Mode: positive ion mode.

{"id": "S1", "precursorMz": 959.6119, "z": "1+", "mzs": [60.0809, 71.0729, 86.0963, 104.1069, 124.9998, 184.0732, 339.2889, 480.3094, 504.3444, 522.3550], "intensities": [18, 5, 54, 100, 29, 100, 12, 7, 8, 82], "annotation": ["C3H10N+", "", "C5H12N+", "C5H14NO+", "C2H6O4P+", "C5H15NO4P+", "C21H39O3+", "", "C26H51NO6P+", ""]}
-> Composition C46H93N2O14P2+; not identified further. A better scan would help confirm this. Eluted at 7.8 min.

{"id": "S2", "precursorMz": 528.4109, "mzs": [57.0700, 71.0856, 73.0647, 85.1009, 89.0596, 133.0857, 177.1119, 229.2161, 511.3824, 528.4089], "intensities": [27, 20, 7, 23, 100, 41, 22, 10, 13, 7], "annotation": ["C4H9+", "C5H11+", "C4H9O+", "C6H13+", "C4H9O2+", "C6H13O3+", "C8H17O4+", "C14H29O2+", "C26H55O9+ (loss of NH3)", "C26H58NO9+ (precursor)"]}
-> Likely CCCCCCCCCCOCCOCCOCCOCCOCCOCCOCCOCCO or a close isomer (C26H54O9, [M+NH4]+). Eluted at 7.7 min.
Chance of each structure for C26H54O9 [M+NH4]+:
CCCCCCCCCCOCCOCCOCCOCCOCCOCCOCCOCCO (0.70)
something else (0.30)

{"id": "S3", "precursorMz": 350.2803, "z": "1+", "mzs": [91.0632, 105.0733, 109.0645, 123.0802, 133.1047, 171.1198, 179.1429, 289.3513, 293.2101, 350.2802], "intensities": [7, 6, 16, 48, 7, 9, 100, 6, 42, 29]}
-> Small ions: 123.0802 C8H11O+, 109.0645 C7H9O+. Formula candidates: C20H36N3O2+ (score 0.38, explains 64%). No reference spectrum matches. Eluted at 9.1 min.

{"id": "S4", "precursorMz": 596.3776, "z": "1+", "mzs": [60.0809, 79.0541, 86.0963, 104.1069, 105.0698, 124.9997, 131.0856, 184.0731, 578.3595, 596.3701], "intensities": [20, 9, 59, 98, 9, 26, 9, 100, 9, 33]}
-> Formula candidates: C32H54NO9+ (score 0.51, explains 86%). Under C32H54NO9+: fragments: 131.0856 C10H11+, 105.0698 C8H9+, 79.0541 C6H7+. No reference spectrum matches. Eluted at 7.7 min.

{"id": "S5", "precursorMz": 438.3029, "z": "1+", "mzs": [56.0497, 57.0700, 61.0107, 67.0542, 89.0596, 102.0549, 104.0528, 133.0317, 150.0583, 390.2996], "intensities": [57, 11, 23, 13, 17, 10, 85, 57, 100, 13], "annotation": ["C3H6N+", "C4H9+", "C2H5S+", "C5H7+", "", "C4H8NO2+", "C4H10NS+", "C5H9O2S+", "C5H12NO2S+", "C24H40NO3+ (loss of CH4S)"]}
-> Probably FA 20:3 amide of methionine, C25H43NO3S, as [M+H]+. Eluted at 8.6 min.

{"id": "S6", "precursorMz": 186.2215, "z": "1+", "mzs": [57.0701, 59.9406, 74.0963, 100.9669, 116.9622, 118.9775, 128.1436, 130.1590, 162.9675, 186.2215], "intensities": [11, 2, 7, 4, 2, 3, 2, 21, 2, 100], "annotation": ["C4H9+", "", "C4H12N+", "", "", "", "C8H18N+ (loss of C4H10)", "C8H20N+ (loss of C4H8)", "", "C12H28N+ (precursor)"]}
-> Composition C12H28N+; not identified further. A better scan would help confirm this. Eluted at 9.1 min.

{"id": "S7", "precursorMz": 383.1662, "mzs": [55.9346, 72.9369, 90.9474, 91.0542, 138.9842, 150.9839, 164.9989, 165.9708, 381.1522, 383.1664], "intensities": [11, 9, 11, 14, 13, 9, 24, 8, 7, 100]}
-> Small ions: 91.0542 C7H7+. No formula scored well. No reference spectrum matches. Eluted at 8.5 min.

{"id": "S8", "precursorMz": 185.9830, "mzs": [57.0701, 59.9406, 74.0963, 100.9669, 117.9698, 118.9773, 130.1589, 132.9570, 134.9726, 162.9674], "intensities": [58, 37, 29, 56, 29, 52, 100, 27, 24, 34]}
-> Likely inorganic or metal-containing ion. Eluted at 9.1 min.

{"id": "S9", "precursorMz": 513.3682, "z": "1+", "mzs": [67.0542, 81.0697, 105.0697, 119.0490, 119.0856, 123.0438, 136.0756, 165.0546, 182.0810, 287.2366], "intensities": [14, 16, 16, 18, 15, 27, 100, 48, 65, 16], "annotation": ["C5H7+", "C6H9+", "C8H9+", "C8H7O+", "C9H11+", "C7H7O2+", "C8H10NO+", "C9H9O3+", "C9H12NO3+", "C20H31O+"]}
-> Likely formula C31H45NO4 ([M+NH4]+, ion C31H49N2O4+). Eluted at 8.0 min.

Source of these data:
Sample origin: Mus musculus
MS platform: Q Exactive
Run details: material: jejunum; extract: 70% methanol; genotype: Baat knockout
Project: BAAT knockout mouse metabolome
